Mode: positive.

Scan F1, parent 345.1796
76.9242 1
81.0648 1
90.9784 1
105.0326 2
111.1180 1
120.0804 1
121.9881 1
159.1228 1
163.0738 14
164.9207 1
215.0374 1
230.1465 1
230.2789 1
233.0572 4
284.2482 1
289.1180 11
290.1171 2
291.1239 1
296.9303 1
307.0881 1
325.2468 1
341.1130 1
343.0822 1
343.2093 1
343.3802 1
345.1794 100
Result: Ion formula C19H25N2O4+; adduct and structure open. This scan alone may not settle the call. Elutes at 5.7 min.

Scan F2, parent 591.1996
163.0748 11 C10H11O2+
247.2145 2
261.1102 2
270.1134 2
307.0924 100 C17H16NaO4+
308.0992 27
309.0937 2
343.7741 2
345.1807 2
589.3801 2
589.4227 3
Result: Ion C34H32NaO8+, likely [2M+Na]+ of C17H16O4; structure open. This ion alone may not settle the call. Elutes at 5.7 min.

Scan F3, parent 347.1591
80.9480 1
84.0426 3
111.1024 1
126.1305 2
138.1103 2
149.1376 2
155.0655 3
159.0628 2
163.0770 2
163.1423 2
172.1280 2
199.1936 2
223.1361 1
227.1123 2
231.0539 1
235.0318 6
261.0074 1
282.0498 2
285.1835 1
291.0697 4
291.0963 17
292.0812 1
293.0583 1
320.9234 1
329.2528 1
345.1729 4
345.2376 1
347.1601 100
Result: Best ion formula, uncertain: C14H29NaO6P+. This scan alone may not settle the call. Elutes at 5.7 min.

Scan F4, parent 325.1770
81.0692 7 C6H9+
95.0845 6 C7H11+
110.9847 5 CH4O4P+
116.9960 7
137.0039 9
138.9802 44
156.9674 6
156.9899 100 C2H6O6P+
158.9737 4
158.9940 9
193.0631 4 C7H14O4P+
196.0295 4
211.0733 8 C7H16O5P+
213.0236 4
213.0529 46 C6H14O6P+
228.9124 5
231.0858 5
233.0284 5
247.0282 4
267.1382 8
268.1425 7
269.0914 9
269.1169 30
270.1140 14
302.2120 5
308.0320 4
323.0905 4
323.1737 7
Result: Ion C14H30O6P+, likely [M+H]+ of C14H29O6P; structure open. This scan alone may not settle the call. Elutes at 5.7 min.

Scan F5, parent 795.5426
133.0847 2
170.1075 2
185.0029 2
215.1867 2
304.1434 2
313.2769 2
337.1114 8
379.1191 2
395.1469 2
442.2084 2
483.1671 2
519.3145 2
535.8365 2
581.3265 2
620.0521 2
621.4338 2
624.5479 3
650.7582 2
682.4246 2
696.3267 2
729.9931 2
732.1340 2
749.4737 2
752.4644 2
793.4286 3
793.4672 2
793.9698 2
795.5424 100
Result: Best ion formula, uncertain: C39H80NaO14+. This ion alone may not settle the call. Elutes at 5.8 min.

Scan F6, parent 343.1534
105.0333 31 C7H5O+
163.0749 100 C10H11O2+
164.0785 12
Result: Likely Di(propylene glycol) dibenzoate, CC(COCC(C)OC(=O)c1ccccc1)OC(=O)c1ccccc1 or a close isomer (C20H22O5, [M+H]+). Elutes at 5.8 min.
Ranked candidates for C20H22O5 [M+H]+: 34% Di(propylene glycol) dibenzoate, CC(COCC(C)OC(=O)c1ccccc1)OC(=O)c1ccccc1; 11% 2-(2-benzoyloxypropoxy)propyl benzoate, CC(COC(=O)c1ccccc1)OCC(C)OC(=O)c1ccccc1; 10% 3-(3-benzoyloxypropoxy)propyl benzoate, O=C(OCCCOCCCOC(=O)c1ccccc1)c1ccccc1; 9% 2-(1-benzoyloxypropan-2-yloxy)propyl benzoate, CC(COC(=O)c1ccccc1)OC(C)COC(=O)c1ccccc1; 36% other

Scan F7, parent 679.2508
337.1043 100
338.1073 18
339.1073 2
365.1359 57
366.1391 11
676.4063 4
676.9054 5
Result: Candidate ion formulas, none certain: C38H40NaO10+ (score 0.09, explains 84%). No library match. Elutes at 5.8 min.

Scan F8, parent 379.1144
83.0824 2
101.0731 2
105.0332 29 C7H5O+
106.0371 6
109.0936 3
121.0668 2
163.0755 98 C10H11O2+
164.0816 8
205.8883 3
243.1745 2
299.9920 2
301.1588 3
311.1322 2
313.1997 3
331.1780 2
341.1713 2
379.1147 100 C20H20NaO6+ (precursor)
Result: Best ion formula, uncertain: C20H20NaO6+. This scan alone may not settle the call. Elutes at 5.9 min.

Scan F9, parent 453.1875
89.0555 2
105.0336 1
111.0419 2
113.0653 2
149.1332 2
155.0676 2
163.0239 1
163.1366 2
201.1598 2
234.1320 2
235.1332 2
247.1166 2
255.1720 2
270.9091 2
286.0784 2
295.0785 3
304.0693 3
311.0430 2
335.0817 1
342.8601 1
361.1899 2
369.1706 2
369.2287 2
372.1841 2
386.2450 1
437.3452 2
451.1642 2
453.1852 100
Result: Best ion formula, uncertain: C24H30NaO7+. This scan alone may not settle the call. Elutes at 5.9 min.

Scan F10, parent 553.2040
89.0598 3
149.0588 86 C9H9O2+
150.0621 6
193.0851 19 C11H13O3+
242.2813 6
337.1013 3
341.1029 5 C19H17O6+
342.1031 2
527.9853 5
551.3268 2
553.2064 100 C28H34NaO10+ (precursor)
Result: Best ion formula, uncertain: C28H34NaO10+. This scan alone may not settle the call. Elutes at 5.9 min.
Ranked candidates for C28H34O10 [M+Na]+: 24% bis[2-(2-benzoyloxyethoxy)ethyl] hexanedioate, O=C(CCCCC(=O)OCCOCCOC(=O)c1ccccc1)OCCOCCOC(=O)c1ccccc1; 76% other

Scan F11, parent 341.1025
105.0346 33
145.1766 2
149.0572 2
163.0748 100 C10H11O2+
164.0799 2
189.0006 2
190.0478 2
229.0890 2
263.1632 3
283.8857 4
288.9422 3
297.2963 2
300.1952 2
304.2414 2
331.1158 3
338.1145 2
339.1057 11
339.1499 5
339.2079 3
339.2497 3
Result: Best ion formula, uncertain: C19H17O6+. This scan alone may not settle the call. Elutes at 5.9 min.

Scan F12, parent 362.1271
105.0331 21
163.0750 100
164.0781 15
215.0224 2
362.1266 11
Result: Formula: undetermined. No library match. Elutes at 5.9 min.

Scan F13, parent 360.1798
105.0336 18 C7H5O+
163.0749 100 C10H11O2+
164.0778 10
Result: [M+NH4]+ of C20H22O5; best candidate, uncertain: Di(propylene glycol) dibenzoate, CC(COCC(C)OC(=O)c1ccccc1)OC(=O)c1ccccc1. Elutes at 6.0 min.
Ranked candidates for C20H22O5 [M+NH4]+: 51% Di(propylene glycol) dibenzoate, CC(COCC(C)OC(=O)c1ccccc1)OC(=O)c1ccccc1; 14% 2-(2-benzoyloxypropoxy)propyl benzoate, CC(COC(=O)c1ccccc1)OCC(C)OC(=O)c1ccccc1; 6% 2-(1-benzoyloxypropan-2-yloxy)propyl benzoate, CC(COC(=O)c1ccccc1)OC(C)COC(=O)c1ccccc1; 4% 3-(3-benzoyloxypropoxy)propyl benzoate, O=C(OCCCOCCCOC(=O)c1ccccc1)c1ccccc1; 25% other

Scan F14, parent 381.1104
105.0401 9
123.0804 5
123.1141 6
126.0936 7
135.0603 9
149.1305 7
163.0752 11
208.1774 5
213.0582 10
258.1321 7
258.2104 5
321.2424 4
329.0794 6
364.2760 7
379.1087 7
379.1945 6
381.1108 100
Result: Best ion formula, uncertain: C20H22KO5+. This ion alone may not settle the call. Elutes at 6.0 min.

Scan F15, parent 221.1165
81.0330 5 C5H5O+
99.0811 5 C6H11O+
105.0035 8
105.0337 100 C7H5O+
106.0385 20
110.9570 4
149.0091 4
150.9636 3
151.9834 5
156.9777 5
157.0539 5
160.9646 5
160.9914 4
163.0749 34 C10H11O2+
164.9504 5
168.9889 3
178.9751 3
179.0011 7
191.0553 8
196.9609 6
197.0115 18
209.0601 5
210.0193 7
212.9816 3
215.0227 41
216.0274 4
218.0692 8
221.1158 4 C13H17O3+ (precursor)
Result: Ion C13H17O3+, likely [M+H]+ of C13H16O3; structure open. Elutes at 6.0 min.

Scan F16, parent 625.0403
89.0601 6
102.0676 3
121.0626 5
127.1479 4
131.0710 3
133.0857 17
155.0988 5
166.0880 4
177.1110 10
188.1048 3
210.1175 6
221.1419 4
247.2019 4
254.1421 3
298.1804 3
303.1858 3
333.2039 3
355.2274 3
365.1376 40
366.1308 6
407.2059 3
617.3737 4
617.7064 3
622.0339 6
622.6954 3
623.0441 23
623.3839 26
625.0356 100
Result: By mass alone: 131.0710 C6H11O3+, 127.1479 C9H19+, 89.0601 C4H9O2+. Possible markers: 89.0601 (polyethylene glycol unit). Formula: undetermined. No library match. Elutes at 6.0 min.

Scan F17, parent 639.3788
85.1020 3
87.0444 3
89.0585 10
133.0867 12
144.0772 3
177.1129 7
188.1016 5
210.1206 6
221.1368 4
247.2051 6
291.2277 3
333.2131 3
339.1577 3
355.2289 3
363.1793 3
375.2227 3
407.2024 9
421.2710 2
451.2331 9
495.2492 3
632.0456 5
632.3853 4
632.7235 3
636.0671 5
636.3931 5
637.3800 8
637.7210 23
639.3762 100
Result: By mass alone: 87.0444 C4H7O2+. Formula: undetermined. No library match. Elutes at 6.0 min.

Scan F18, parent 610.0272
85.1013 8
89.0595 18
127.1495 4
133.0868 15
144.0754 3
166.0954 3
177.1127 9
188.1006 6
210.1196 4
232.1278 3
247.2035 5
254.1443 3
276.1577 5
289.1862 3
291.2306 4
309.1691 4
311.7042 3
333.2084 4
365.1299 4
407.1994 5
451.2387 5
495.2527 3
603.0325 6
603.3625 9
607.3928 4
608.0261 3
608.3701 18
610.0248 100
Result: By mass alone: 89.0595 C4H9O2+, 85.1013 C6H13+. Possible markers: 89.0595 (polyethylene glycol unit). Formula: undetermined. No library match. Elutes at 6.0 min.

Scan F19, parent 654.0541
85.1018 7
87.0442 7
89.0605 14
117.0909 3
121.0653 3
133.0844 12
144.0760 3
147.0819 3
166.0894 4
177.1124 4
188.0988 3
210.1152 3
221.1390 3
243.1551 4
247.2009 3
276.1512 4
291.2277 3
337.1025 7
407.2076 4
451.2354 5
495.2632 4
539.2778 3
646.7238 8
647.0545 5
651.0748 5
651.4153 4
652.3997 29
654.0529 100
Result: By mass alone: 144.0760 C5H10N3O2+, 121.0653 C8H9O+, 89.0605 C4H9O2+, 87.0442 C4H7O2+, 85.1018 C6H13+. Possible markers: 89.0605 (polyethylene glycol unit). Formula: undetermined. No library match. Elutes at 6.0 min.

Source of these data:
Species: Homo sapiens
Mass spectrometer: maXis
Material: feces
Title: Danone fermentation study
